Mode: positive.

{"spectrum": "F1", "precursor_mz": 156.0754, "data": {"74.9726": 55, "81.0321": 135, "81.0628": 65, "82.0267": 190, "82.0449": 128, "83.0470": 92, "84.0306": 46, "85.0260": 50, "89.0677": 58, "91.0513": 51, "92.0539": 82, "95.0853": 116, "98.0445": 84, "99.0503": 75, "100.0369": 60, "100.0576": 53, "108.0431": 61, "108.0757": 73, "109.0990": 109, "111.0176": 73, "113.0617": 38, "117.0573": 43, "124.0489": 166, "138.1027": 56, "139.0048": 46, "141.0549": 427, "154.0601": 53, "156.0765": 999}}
The ion is C6H10N3O2+. A better scan would help confirm this. RT 2.5 min.

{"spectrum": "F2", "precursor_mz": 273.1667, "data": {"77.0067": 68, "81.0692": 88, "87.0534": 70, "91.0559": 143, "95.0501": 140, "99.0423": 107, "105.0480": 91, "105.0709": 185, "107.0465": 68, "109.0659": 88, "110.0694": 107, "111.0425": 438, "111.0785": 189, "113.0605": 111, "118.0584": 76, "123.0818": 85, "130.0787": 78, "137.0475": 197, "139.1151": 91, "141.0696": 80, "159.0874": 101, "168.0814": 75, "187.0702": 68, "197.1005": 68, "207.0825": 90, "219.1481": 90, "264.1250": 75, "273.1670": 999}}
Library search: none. No confident formula. By mass alone: 141.0696 C11H9+, 87.0534 C3H7N2O+. RT 2.4 min.

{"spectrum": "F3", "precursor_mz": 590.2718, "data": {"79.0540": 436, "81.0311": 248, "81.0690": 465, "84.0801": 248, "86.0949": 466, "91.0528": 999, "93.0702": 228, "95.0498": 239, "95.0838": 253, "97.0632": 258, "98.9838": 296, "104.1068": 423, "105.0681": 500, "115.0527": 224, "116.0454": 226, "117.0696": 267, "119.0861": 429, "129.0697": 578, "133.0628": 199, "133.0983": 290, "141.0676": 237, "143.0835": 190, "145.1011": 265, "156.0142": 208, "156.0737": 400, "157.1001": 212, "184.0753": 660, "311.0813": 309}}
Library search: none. Ranked ion formulas (unconfirmed): C32H41NNaO8+ (score 0.13, explains 100%). By mass alone: 145.1011 C11H13+, 129.0697 C10H9+, 117.0696 C9H9+, 104.1068 C5H14NO+, 95.0498 C6H7O+, 93.0702 C7H9+, 86.0949 C5H12N+, 84.0801 C5H10N+, 79.0540 C6H7+. Often a marker: 104.1068 (choline), 84.0801 (lysine or pipecolate immonium); isomers are possible. RT 2.5 min.

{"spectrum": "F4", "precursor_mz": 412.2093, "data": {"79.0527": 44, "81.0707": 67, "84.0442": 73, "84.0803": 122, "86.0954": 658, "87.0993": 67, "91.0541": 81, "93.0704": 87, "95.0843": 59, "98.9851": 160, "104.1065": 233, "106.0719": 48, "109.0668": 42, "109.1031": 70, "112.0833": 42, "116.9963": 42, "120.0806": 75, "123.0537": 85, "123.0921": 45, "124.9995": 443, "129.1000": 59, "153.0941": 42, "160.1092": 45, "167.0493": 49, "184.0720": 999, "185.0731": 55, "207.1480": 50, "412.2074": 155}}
A weak lead: LPC 9:1;O, C17H34NO8P, [M+H]+. (p = 0.85). RT 2.3 min.
Peak assignments: 79.0527: C6H7+; 81.0707: C6H9+; 84.0442: C4H6NO+; 84.0803: C5H10N+; 86.0954: C5H12N+; 91.0541: C7H7+; 93.0704: C7H9+; 95.0843: C7H11+; 98.9851: H4O4P+; 104.1065: C5H14NO+; 120.0806: C8H10N+; 167.0493: C12H7O+; 412.2074: C17H35NO8P+ (precursor)

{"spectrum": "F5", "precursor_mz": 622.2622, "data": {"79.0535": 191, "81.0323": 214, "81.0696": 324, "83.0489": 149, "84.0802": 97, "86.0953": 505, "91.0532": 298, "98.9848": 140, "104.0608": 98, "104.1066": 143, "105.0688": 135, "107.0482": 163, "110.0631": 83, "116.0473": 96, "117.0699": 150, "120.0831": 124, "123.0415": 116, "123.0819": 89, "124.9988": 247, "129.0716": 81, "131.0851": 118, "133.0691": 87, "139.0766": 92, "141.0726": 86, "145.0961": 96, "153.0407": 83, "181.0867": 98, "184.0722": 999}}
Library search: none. Ranked ion formulas (unconfirmed): C32H41NNaO10+ (score 0.09, explains 92%). By mass alone: 131.0851 C10H11+, 117.0699 C9H9+, 104.1066 C5H14NO+, 86.0953 C5H12N+, 84.0802 C5H10N+, 81.0696 C6H9+. RT 2.4 min.

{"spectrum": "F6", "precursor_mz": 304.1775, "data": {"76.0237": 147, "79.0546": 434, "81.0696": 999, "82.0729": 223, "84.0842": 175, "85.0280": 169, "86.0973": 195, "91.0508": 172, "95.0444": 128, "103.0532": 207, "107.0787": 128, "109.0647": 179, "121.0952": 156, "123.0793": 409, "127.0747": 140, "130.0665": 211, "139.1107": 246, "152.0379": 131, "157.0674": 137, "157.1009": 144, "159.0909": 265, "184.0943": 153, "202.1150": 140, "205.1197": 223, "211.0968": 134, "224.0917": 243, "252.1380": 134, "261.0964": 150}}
Ion formula probably C14H26NO6+. This spectrum alone may not be enough to confirm it. (p = 0.59). RT 2.3 min.
Peak assignments: 79.0546: C6H7+; 81.0696: C6H9+; 85.0280: C4H5O2+; 86.0973: C5H12N+; 103.0532: C8H7+; 109.0647: C7H9O+; 123.0793: C8H11O+; 127.0747: C7H11O2+; 139.1107: C9H15O+; 157.1009: C12H13+; 184.0943: C9H14NO3+; 205.1197: C13H17O2+ (CH9NO4 lost); 211.0968: C11H15O4+ (C3H11NO2 lost); 224.0917: C11H14NO4+ (C3H12O2 lost)

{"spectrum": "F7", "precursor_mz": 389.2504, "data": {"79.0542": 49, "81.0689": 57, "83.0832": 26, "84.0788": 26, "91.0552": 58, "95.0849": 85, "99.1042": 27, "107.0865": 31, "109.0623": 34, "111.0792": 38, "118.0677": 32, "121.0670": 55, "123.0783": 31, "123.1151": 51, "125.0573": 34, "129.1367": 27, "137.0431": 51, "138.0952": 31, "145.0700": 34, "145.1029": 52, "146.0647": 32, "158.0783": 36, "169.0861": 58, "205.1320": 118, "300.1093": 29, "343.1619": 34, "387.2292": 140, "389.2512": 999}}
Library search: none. No confident formula. By mass alone: 129.1367 C7H17N2+, 84.0788 C5H10N+, 79.0542 C6H7+. Often a marker: 84.0788 (lysine or pipecolate immonium); isomers are possible. RT 2.5 min.

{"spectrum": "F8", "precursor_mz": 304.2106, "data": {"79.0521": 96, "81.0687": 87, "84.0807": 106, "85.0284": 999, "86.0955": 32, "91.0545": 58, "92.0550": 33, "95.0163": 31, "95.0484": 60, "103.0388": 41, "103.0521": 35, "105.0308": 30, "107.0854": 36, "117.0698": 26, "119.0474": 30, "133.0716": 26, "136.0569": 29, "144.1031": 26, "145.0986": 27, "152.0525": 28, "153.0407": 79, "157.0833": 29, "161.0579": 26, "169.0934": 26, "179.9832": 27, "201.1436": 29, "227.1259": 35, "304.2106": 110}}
The ion is C15H30NO5+. Likely class: Fatty Acyls. A better scan would help confirm this. (p = 0.92). RT 2.4 min.
Peak assignments: 81.0687: C6H9+; 84.0807: C5H10N+; 85.0284: C4H5O2+; 91.0545: C7H7+; 95.0484: C6H7O+; 103.0388: C4H7O3+; 304.2106: C15H30NO5+ (precursor)

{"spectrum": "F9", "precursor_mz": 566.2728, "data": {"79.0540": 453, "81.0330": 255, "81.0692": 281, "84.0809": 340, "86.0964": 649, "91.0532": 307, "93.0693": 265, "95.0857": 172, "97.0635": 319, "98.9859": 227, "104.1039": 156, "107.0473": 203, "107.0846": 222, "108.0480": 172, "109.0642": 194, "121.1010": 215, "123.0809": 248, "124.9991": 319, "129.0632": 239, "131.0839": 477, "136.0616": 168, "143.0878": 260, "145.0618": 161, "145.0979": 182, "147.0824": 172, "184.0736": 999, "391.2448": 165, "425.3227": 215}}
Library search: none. No confident formula. By mass alone: 123.0809 C8H11O+, 121.1010 C9H13+, 95.0857 C7H11+, 86.0964 C5H12N+, 84.0809 C5H10N+, 79.0540 C6H7+. Often a marker: 84.0809 (lysine or pipecolate immonium); isomers are possible. RT 2.5 min.

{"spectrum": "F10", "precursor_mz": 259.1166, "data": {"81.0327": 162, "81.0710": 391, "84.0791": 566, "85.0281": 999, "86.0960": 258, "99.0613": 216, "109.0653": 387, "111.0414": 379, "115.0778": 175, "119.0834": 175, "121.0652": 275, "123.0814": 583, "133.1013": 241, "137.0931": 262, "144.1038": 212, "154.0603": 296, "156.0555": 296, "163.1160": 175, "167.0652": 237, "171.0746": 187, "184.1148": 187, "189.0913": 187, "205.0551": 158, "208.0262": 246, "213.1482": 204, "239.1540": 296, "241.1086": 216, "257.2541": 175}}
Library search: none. No confident formula. By mass alone: 133.1013 C10H13+, 109.0653 C7H9O+, 86.0960 C5H12N+, 85.0281 C4H5O2+, 84.0791 C5H10N+. Often a marker: 86.0960 (leucine or isoleucine immonium), 84.0791 (lysine or pipecolate immonium); isomers are possible. RT 2.3 min.

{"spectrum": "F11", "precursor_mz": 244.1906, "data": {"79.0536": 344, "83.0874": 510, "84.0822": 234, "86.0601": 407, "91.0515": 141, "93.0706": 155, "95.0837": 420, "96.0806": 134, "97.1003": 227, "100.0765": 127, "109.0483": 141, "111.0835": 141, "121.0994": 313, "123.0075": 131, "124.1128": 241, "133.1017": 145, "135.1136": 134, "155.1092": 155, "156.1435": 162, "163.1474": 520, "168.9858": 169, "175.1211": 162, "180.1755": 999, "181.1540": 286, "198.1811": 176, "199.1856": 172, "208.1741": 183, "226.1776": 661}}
Likely formula C13H25NO3 ([M+H]+, ion C13H26NO3+). RT 2.5 min.

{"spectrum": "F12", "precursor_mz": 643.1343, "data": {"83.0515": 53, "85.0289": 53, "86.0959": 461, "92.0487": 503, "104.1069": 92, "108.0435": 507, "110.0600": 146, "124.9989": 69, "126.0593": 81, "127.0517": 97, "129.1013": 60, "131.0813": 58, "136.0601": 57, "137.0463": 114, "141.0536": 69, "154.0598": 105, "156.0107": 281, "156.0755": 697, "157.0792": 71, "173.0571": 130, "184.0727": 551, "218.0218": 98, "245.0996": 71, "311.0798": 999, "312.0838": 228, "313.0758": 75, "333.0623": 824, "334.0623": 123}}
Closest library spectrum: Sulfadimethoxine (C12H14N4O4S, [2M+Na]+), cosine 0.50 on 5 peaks; too weak to name it. No confident formula. By mass alone: 104.1069 C5H14NO+, 86.0959 C5H12N+, 85.0289 C4H5O2+. RT 2.5 min.

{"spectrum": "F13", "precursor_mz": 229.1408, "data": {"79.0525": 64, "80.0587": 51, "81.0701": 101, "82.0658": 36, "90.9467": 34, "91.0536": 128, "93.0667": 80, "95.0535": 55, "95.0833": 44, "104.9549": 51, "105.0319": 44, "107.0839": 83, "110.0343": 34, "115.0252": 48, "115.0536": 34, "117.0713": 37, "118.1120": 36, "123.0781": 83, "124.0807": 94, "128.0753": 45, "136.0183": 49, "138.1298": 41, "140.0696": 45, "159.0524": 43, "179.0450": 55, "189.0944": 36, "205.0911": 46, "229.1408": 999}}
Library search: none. No confident formula. By mass alone: 82.0658 C5H8N+. RT 2.4 min.

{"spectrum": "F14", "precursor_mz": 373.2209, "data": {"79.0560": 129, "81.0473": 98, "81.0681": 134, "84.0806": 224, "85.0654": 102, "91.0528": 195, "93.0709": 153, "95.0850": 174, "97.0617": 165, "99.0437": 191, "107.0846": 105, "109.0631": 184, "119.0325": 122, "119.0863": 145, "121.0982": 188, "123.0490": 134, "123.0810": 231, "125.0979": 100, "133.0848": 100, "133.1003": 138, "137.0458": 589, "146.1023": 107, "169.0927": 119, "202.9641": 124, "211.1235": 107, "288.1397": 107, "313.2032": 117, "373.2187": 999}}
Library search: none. No confident formula. By mass alone: 123.0810 C8H11O+, 95.0850 C7H11+, 85.0654 C5H9O+, 84.0806 C5H10N+. Often a marker: 84.0806 (lysine or pipecolate immonium); isomers are possible. RT 2.6 min.

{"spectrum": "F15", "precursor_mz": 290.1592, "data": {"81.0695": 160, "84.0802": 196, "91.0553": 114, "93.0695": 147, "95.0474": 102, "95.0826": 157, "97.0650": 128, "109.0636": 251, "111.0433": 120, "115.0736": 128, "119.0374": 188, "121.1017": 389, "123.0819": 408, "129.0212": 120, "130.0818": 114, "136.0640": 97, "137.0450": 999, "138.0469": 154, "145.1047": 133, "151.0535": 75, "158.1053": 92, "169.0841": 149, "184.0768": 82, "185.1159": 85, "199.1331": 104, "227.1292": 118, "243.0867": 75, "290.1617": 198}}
Ion formula probably C13H24NO6+. A better scan would help confirm this. (p = 0.78). RT 2.3 min.
Peak assignments: 81.0695: C6H9+; 84.0802: C5H10N+; 93.0695: C7H9+; 95.0474: C6H7O+; 97.0650: C6H9O+; 109.0636: C7H9O+; 111.0433: C6H7O2+; 115.0736: C6H11O2+; 121.1017: C9H13+; 137.0450: C4H9O5+; 151.0535: C12H7+; 169.0841: C9H13O3+; 185.1159: C10H17O3+; 199.1331: C11H19O3+ (C2H5NO3 lost)

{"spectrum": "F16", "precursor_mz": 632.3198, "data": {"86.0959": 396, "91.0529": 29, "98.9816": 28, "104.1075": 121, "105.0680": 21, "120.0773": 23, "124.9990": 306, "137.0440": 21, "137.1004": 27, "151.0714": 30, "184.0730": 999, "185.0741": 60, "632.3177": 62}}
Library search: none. No confident formula. By mass alone: 104.1075 C5H14NO+, 86.0959 C5H12N+. RT 2.5 min.

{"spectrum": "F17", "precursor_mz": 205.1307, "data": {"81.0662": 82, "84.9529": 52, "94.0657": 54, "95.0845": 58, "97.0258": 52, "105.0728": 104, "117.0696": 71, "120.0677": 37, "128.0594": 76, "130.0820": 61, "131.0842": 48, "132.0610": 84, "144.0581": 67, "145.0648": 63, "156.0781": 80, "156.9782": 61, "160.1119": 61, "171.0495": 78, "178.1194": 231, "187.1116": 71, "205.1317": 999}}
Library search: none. No confident formula. Precursor loses HCN to 178.1194. By mass alone: 94.0657 C6H8N+. RT 2.5 min.

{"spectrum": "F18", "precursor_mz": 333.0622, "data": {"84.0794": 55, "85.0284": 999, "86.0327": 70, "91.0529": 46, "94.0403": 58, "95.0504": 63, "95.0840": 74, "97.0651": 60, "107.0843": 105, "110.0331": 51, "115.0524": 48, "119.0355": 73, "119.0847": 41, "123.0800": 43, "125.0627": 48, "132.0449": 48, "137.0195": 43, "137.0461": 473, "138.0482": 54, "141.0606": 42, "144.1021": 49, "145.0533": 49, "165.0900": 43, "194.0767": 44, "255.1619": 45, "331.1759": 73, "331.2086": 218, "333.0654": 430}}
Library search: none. No confident formula. By mass alone: 110.0331 C4H4N3O+, 85.0284 C4H5O2+, 84.0794 C5H10N+. RT 2.4 min.

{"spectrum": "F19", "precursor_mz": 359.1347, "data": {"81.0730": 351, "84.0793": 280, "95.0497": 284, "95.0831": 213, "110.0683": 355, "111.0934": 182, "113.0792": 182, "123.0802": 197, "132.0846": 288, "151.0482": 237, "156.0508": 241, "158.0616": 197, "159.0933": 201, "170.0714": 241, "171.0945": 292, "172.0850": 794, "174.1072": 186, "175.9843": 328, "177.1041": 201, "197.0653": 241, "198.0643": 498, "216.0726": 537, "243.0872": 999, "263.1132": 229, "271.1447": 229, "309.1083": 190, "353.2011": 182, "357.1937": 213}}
Ion formula probably C17H19N4O5+. Likely class: Pteridines and derivatives. (p = 0.76). RT 2.3 min.
Peak assignments: 84.0793: C5H10N+; 95.0497: C6H7O+; 123.0802: C8H11O+; 151.0482: C7H7N2O2+; 172.0850: C10H10N3+; 197.0653: C7H9N4O3+; 198.0643: C11H8N3O+; 243.0872: C12H11N4O2+; 263.1132: C12H15N4O3+ (C5H4O2 lost); 271.1447: C16H19N2O2+ (CN2O3 lost)
Ranked candidates for C17H20N4O6 [M+H-H2O]+: Riboflavin, Cc1cc2nc3c(=O)[nH]c(=O)nc-3n(CC(O)C(O)C(O)CO)c2cc1C: 30%; something else: 70%

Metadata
Species: Mus musculus
Acquired on: maXis
Preparation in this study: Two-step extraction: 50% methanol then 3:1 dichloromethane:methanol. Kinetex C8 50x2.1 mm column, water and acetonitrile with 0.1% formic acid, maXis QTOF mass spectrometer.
Material: heart tissue
Health: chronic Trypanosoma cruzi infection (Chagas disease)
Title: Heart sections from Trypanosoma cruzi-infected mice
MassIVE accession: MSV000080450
